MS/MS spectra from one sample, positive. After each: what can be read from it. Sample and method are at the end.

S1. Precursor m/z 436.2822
{"mz_values": [56.0500,57.0704,58.0656,67.0546,69.0702,71.0857,81.0701,82.0652,83.0857,84.0810,89.0597,93.0699,95.0856,97.1011,98.9842,109.1013,110.0965,123.1169,135.1167,155.0104,264.2684,265.2711,282.2788,283.2822,325.2528,362.2449,418.2708,436.2822], "intensity_values": [103,95,50,171,173,40,249,48,138,45,81,113,293,79,100,210,82,43,92,46,1000,106,887,51,42,161,471,532], "assignment": ["C3H6N+","C4H9+","C3H8N+","C5H7+","C5H9+","C5H11+","C6H9+","C5H8N+","C6H11+","C5H10N+","","C7H9+","C7H11+","C7H13+","H4O4P+","C8H13+","C7H12N+","C9H15+","C10H15+","C3H8O5P+","C18H34N+","","C18H36NO+","","","C18H37NO4P+ (C3H6O2 lost)","C21H41NO5P+ (H2O lost)","precursor"]}
Result: Probably LPE O-16:2, C21H42NO6P, as [M+H]+. Confidence 0.74. Eluted at 6.0 min.

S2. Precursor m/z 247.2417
{"mz_values": [55.0549,57.0703,67.0546,69.0702,79.0544,80.9480,81.0700,83.0852,93.0698,95.0855,97.9903,107.0855,109.1014,116.9851,121.1013,123.1166,124.0870,135.1168,149.1327,151.1487,158.0619,163.1486,177.1638,191.1788,191.9566,247.2419], "intensity_values": [31,62,155,57,47,38,303,35,184,281,40,190,154,37,258,69,1000,363,357,57,43,217,52,74,44,767], "assignment": ["","C4H9+","C5H7+","C5H9+","C6H7+","","C6H9+","","C7H9+","C7H11+","","C8H11+","C8H13+","","C9H13+","C9H15+","","C10H15+","C11H17+ (C7H14 lost)","C11H19+ (C7H12 lost)","","C12H19+ (C6H12 lost)","C13H21+ (C5H10 lost)","C14H23+ (C4H8 lost)","","precursor"]}
Result: Ion formula C18H31+; adduct and structure open. Confidence 1.00. Eluted at 6.9 min.
Chance of each structure: 0.16 octadeca-7,9,12-trien-6-ol, CCCCCC=CCC=CC=CC(O)CCCCC as [M+H-H2O]+; 0.08 octadeca-9,12,15-trien-8-ol, CCC=CCC=CCC=CC(O)CCCCCCC as [M+H-H2O]+; 0.06 octadeca-3,6,9,12-tetraene, CCC=CCC=CCC=CCC=CCCCCC as [M+H]+; 0.70 not listed

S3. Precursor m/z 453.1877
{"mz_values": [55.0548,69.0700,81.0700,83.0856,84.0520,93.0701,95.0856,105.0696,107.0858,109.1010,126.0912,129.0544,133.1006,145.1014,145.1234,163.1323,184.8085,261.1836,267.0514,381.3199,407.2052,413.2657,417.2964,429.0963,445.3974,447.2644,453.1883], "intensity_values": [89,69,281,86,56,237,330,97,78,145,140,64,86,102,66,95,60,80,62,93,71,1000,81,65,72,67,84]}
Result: Low-mass fragments fit 163.1323 C8H19O3+, 145.1014 C11H13+, 133.1006 C10H13+, 109.1010 C8H13+, 107.0858 C8H11+, 105.0696 C8H9+, 95.0856 C7H11+, 93.0701 C7H9+, 83.0856 C6H11+, 81.0700 C6H9+, 69.0700 C5H9+, 55.0548 C4H7+. Eluted at 5.3 min.

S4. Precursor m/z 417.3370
{"mz_values": [81.0702,83.0856,93.0701,95.0856,107.0855,109.1012,119.0857,121.1012,125.0965,133.1010,135.1168,145.1011,147.1171,149.1328,159.1169,161.1329,175.1485,199.1480,201.1643,215.1797,243.2102,261.1856,339.2677,357.2794,358.2821,381.3152,399.3281,417.3407], "intensity_values": [395,168,93,418,249,676,167,322,152,211,515,167,441,178,182,369,204,92,160,406,180,99,102,1000,637,573,383,271], "assignment": ["C6H9+","C6H11+","C7H9+","C7H11+","C8H11+","C8H13+","C9H11+","C9H13+","C8H13O+","C10H13+","C10H15+","C11H13+","C11H15+","C11H17+","C12H15+","C12H17+","C13H19+","C15H19+","C15H21+","C16H23+","C18H27+","C17H25O2+","C24H35O+ (C3H10O2 lost)","C24H37O2+ (C3H8O lost)","","C27H41O+ (2 H2O lost)","","precursor"]}
Result: C27H45O3+; most likely C27H48O5 as [M+H-2H2O]+. No structure assigned. Class: Steroids and steroid derivatives. Confidence 0.82. Eluted at 5.4 min.
Chance of each structure for C27H48O5 [M+H-2H2O]+: 0.06 CC(CO)CC(O)CC(C)C1CCC2C3C(O)CC4CC(O)CCC4(C)C3CC(O)C12C; 0.05 Latimerol, CC(CCCC(CO)CO)C1CCC2C3C(O)CC4CC(O)CCC4(C)C3CC(O)C12C; 0.04 5beta-Bufol, CC(CCCC(C)(O)CO)C1CCC2C3C(O)CC4CC(O)CCC4(C)C3CC(O)C12C; 0.85 not listed

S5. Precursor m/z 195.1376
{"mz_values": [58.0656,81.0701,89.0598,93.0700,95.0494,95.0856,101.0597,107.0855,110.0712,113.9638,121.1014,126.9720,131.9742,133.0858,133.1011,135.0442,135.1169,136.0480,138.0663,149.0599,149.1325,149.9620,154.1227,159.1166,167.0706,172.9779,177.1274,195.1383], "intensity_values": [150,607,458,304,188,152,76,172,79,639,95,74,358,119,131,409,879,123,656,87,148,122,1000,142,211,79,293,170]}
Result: C12H19O2+; most likely C12H18O2 as [M+H]+. No structure assigned. Eluted at 5.7 min.

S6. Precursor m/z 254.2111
{"mz_values": [55.0547,57.0704,67.0546,69.0701,71.0858,81.0699,83.0856,85.1013,95.0856,97.1010,105.0693,109.1012,121.1013,123.1169,133.1012,165.1641,173.1314,183.1744,195.1376,197.1162,214.2531,226.2165,254.2113], "intensity_values": [20,607,61,23,333,105,107,271,315,26,14,264,16,66,12,14,13,223,47,14,338,17,1000], "assignment": ["","C4H9+","C5H7+","","C5H11+","C6H9+","C6H11+","C6H13+","C7H11+","C7H13+","","C8H13+","","C9H15+","","","","C12H23O+ (C3H5NO lost)","C12H19O2+ (C3H9N lost)","","","","precursor"]}
Result: [M+H-H2O]+ of C15H29NO3; a weak lead is N-Dodecanoyl-N-methylglycine, CCCCCCCCCCCC(=O)N(C)CC(=O)O or something close to it. Confidence 0.58. Eluted at 5.7 min.
Chance of each structure for C15H29NO3 [M+H-H2O]+: 0.58 N-Dodecanoyl-N-methylglycine, CCCCCCCCCCCC(=O)N(C)CC(=O)O; 0.08 2-(dodecanoylamino)propanoic acid, CCCCCCCCCCCC(=O)NC(C)C(=O)O; 0.34 not listed

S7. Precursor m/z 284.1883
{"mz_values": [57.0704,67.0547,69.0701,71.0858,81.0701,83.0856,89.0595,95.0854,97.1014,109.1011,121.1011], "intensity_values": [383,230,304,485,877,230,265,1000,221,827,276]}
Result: Low-mass fragments fit 121.1011 C9H13+, 109.1011 C8H13+, 97.1014 C7H13+, 95.0854 C7H11+, 83.0856 C6H11+, 81.0701 C6H9+, 71.0858 C5H11+, 69.0701 C5H9+, 67.0547 C5H7+, 57.0704 C4H9+. Eluted at 5.7 min.

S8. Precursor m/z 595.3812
{"mz_values": [57.0703,59.8917,71.0853,75.9019,89.0598,95.0859,127.0372,131.1202,133.0863,227.1259,533.7418,595.3818], "intensity_values": [13,12,11,14,101,14,17,15,25,14,14,1000], "assignment": ["C4H9+","","C5H11+","","","C7H11+","C4H8NaO3+","","","C10H20NaO4+","","precursor"]}
Result: C31H56NaO9+; most likely C31H56O9 as [M+Na]+. No structure assigned. This ion alone may not settle the call. Confidence 0.81. Eluted at 6.8 min.

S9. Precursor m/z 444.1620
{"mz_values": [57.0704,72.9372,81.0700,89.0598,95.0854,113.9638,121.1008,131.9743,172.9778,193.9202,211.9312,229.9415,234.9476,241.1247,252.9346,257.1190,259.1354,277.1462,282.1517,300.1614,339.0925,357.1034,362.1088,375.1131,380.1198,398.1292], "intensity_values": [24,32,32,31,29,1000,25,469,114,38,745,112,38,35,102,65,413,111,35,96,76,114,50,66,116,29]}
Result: Likely iron adduct ion: FeC18H34N3O4S+. Confidence 0.55. Eluted at 5.7 min.

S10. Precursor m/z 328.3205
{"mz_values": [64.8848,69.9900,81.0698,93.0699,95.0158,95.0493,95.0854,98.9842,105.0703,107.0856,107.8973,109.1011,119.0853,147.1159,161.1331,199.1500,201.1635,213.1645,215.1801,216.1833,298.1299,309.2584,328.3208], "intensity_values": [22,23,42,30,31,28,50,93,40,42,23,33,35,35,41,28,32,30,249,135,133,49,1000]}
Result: Low-mass fragments fit 119.0853 C9H11+, 109.1011 C8H13+, 107.0856 C8H11+, 105.0703 C8H9+, 95.0854 C7H11+, 95.0493 C6H7O+, 93.0699 C7H9+, 81.0698 C6H9+. Eluted at 5.2 min.

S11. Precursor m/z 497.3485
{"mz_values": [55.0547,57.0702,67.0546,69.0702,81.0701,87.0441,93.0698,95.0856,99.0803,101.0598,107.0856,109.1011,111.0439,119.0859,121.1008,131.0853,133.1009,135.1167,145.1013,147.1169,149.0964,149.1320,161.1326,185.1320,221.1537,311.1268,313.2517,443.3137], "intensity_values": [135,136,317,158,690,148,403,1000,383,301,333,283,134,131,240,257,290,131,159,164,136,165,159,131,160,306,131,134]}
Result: Low-mass fragments fit 161.1326 C12H17+, 149.1320 C11H17+, 149.0964 C10H13O+, 147.1169 C11H15+, 145.1013 C11H13+, 135.1167 C10H15+, 133.1009 C10H13+, 131.0853 C10H11+, 121.1008 C9H13+, 119.0859 C9H11+, 111.0439 C6H7O2+, 109.1011 C8H13+, 107.0856 C8H11+, 101.0598 C5H9O2+, 95.0856 C7H11+, 93.0698 C7H9+, 87.0441 C4H7O2+, 81.0701 C6H9+, 69.0702 C5H9+, 67.0546 C5H7+, 57.0702 C4H9+, 55.0547 C4H7+. Ranked ion formulas (unconfirmed): C28H49O7+, score 0.27. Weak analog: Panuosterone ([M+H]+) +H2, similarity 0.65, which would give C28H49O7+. Eluted at 5.8 min.

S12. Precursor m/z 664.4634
{"mz_values": [57.0704,84.0809,87.0442,89.0598,107.0702,121.0647,131.0703,133.0860,134.0894,147.0803,149.0965,165.0914,175.0965,177.1122,209.1175,221.1389,233.1902,277.2158,321.2437,447.3481], "intensity_values": [163,31,246,1000,22,35,89,778,21,47,27,21,63,221,56,40,32,65,25,26], "assignment": ["C4H9+","","C4H7O2+","C4H9O2+","","","C6H11O3+","C6H13O3+","","C10H11O+","","","C8H15O4+","C8H17O4+","C12H17O3+","C10H21O5+","","C18H29O2+","",""]}
Result: [M+NH4]+ of C34H62O11; best candidate, uncertain: Oxtoxynol-10, CC(C)(C)CC(C)(C)c1ccc(OCCOCCOCCOCCOCCOCCOCCOCCOCCOCCO)cc1. Class: Benzene and substituted derivatives. Confidence 0.63. Eluted at 5.9 min.
Chance of each structure for C34H62O11 [M+NH4]+: 0.63 Oxtoxynol-10, CC(C)(C)CC(C)(C)c1ccc(OCCOCCOCCOCCOCCOCCOCCOCCOCCOCCO)cc1; 0.05 CCOC(COCCOCCOCCOCCOCCOCCOCCOCCO)Oc1ccc(C(C)(C)CC(C)(C)C)cc1; 0.03 CC(C)(C)CC(C)(C)c1ccccc1OCCOCCOCCOCCOCCOCCOCCOCCOCCOCCO; 0.29 not listed

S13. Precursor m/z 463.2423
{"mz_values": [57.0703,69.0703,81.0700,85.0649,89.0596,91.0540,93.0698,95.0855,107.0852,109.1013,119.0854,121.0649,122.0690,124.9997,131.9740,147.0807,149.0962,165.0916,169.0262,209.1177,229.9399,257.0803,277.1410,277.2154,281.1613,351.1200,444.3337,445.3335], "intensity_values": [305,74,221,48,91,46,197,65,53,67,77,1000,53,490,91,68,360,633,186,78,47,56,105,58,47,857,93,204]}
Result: Low-mass fragments fit 165.0916 C10H13O2+, 149.0962 C10H13O+, 121.0649 C8H9O+, 119.0854 C9H11+, 109.1013 C8H13+, 107.0852 C8H11+, 95.0855 C7H11+, 93.0698 C7H9+, 89.0596 C4H9O2+, 81.0700 C6H9+, 69.0703 C5H9+, 57.0703 C4H9+. Eluted at 5.6 min.

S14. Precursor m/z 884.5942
{"mz_values": [57.0704,73.0651,87.0442,89.0598,107.0704,117.0911,131.0704,133.0860,147.0805,175.0967,177.1122,219.1225,221.1388,447.3478], "intensity_values": [60,26,427,1000,28,21,116,621,24,74,168,21,22,33], "assignment": ["C4H9+","","C4H7O2+","C4H9O2+","","","C6H11O3+","C6H13O3+","","C8H15O4+","C8H17O4+","","",""]}
Result: Tentative composition C44H86NO16+. Confidence 0.55. Eluted at 5.9 min.
Chance of each structure for C44H82O16 [M+NH4]+: 0.43 CC(C)(C)CC(C)(C)c1ccc(OCCOCCOCCOCCOCCOCCOCCOCCOCCOCCOCCOCCOCCOCCOCCO)cc1; 0.57 not listed

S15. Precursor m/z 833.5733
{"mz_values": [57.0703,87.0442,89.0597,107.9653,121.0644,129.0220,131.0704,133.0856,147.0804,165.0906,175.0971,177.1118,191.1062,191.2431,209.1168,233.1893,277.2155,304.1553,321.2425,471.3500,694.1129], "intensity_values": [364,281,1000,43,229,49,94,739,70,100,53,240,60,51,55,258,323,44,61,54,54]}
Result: Low-mass fragments fit 131.0704 C6H11O3+, 89.0597 C4H9O2+, 87.0442 C4H7O2+, 57.0703 C4H9+. Possible markers: 89.0597 (polyethylene glycol unit). Eluted at 6.9 min.

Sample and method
Source: Homo sapiens
Acquired on: Q Exactive
Method: C18 RP UHPLC positive, Q Exactive
Treatment: stored in buffer
Material: stool
Data set: Neurogerm Core buffer-stored samples.
Tags: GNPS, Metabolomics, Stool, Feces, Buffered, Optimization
